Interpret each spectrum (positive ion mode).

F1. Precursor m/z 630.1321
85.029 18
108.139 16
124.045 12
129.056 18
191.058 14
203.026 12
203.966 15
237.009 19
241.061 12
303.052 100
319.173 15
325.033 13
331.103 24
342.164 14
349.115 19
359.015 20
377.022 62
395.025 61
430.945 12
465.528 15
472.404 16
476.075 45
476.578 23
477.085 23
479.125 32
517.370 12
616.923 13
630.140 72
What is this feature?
Fragments with one fitting formula: 85.029 C4H5O2+. RT 163 s.

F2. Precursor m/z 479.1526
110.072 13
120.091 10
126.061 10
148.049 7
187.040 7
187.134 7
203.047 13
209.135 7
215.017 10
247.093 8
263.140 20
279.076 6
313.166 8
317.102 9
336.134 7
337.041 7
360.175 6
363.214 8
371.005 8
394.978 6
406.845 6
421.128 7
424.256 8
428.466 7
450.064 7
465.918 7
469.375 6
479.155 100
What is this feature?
Best ion formula, uncertain: C21H28NaO11+. RT 172 s.

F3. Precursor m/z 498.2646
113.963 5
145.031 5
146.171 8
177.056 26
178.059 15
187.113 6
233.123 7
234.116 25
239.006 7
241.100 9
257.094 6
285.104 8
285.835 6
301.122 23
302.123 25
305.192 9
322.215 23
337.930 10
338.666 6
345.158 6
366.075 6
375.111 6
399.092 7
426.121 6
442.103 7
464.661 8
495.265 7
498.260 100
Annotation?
Ion formula C27H36N3O6+; adduct and structure open. This scan alone may not settle the call. RT 173 s.

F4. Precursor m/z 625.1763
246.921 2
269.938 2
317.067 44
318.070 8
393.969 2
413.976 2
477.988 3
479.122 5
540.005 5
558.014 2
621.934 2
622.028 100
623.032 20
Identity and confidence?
Ion formula C28H33O16+; adduct and structure open. Some main peaks are unassigned, so the spectrum may be mixed. RT 177 s.

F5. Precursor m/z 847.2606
97.029 17 C5H5O2+
129.053 7 C4H10NaO3+
157.157 7
163.022 8 C3H8NaO6+
190.050 9
221.154 8 C14H21O2+
283.208 7
287.064 9
299.063 25 C9H15O11+
305.174 8
380.080 7
393.099 100
394.103 56
406.019 8
414.057 7
451.337 9
454.545 8
463.190 7
477.124 7
506.761 8
516.133 11
532.164 7
555.151 20
666.375 8
701.213 12 C34H37O16+
702.121 9
754.581 10
811.955 11
What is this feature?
Best ion formula, uncertain: C38H48NaO20+. This scan alone may not settle the call. RT 185 s.

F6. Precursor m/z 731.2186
85.026 5 C2H6NaO2+
129.056 12 C6H9O3+
147.070 6
148.047 4
195.110 4
204.091 5
314.048 8
329.068 28
330.073 5
404.171 4
423.108 100
424.110 28
425.083 5 C20H18NaO9+
425.122 5
450.278 4
474.906 4
489.205 5
519.170 4
575.645 4
577.156 4
585.118 10 C26H26NaO14+
585.163 30 C29H29O13+
586.161 15
628.098 4
653.914 4
714.548 4
714.909 6
731.219 4 C33H40NaO17+ precursor
Best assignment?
Best ion formula, uncertain: C33H40NaO17+. This scan alone may not settle the call. RT 200 s.

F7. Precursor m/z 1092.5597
127.041 4
131.085 5 C10H11+
133.052 4
161.133 9 C12H17+
163.061 5 C6H11O5+
164.073 3
241.073 4
255.211 14 C19H27+
273.222 7 C19H29O+
299.134 3 C11H23O9+
352.101 5
599.290 4
618.273 4
727.887 4
773.556 4 C46H77O9+
843.835 4
901.494 4
921.542 5 C46H81O18+
986.170 4
1014.527 7 C50H80NO20+
1015.527 3 C47H83O23+
1032.543 41 C50H82NO21+
1033.545 36
1034.552 10 C50H84NO21+
1035.567 4
1074.557 5 C52H84NO22+
1075.576 4
1092.559 100 C52H86NO23+ precursor
What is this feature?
Best ion formula, uncertain: C52H86NO23+. RT 206 s.

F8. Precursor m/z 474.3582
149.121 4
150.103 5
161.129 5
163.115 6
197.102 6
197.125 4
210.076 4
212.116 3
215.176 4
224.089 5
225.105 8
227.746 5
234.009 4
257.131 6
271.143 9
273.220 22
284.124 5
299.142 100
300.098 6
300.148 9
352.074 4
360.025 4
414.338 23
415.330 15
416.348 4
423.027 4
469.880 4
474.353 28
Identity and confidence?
Best ion formula, uncertain: C29H48NO4+. Some main peaks are unassigned, so the spectrum may be mixed. RT 207 s.

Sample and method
Organism or sample type: Homo sapiens
MS platform: impact
Run details: material: feces; clinical group: healthy; time: day 6; method: C18 reverse phase, ESI positive, Maxis Impact HD; extract: ethanol-water (9:1)
Data set: Malawi Legume Study
Tags: Stool, metabolomics
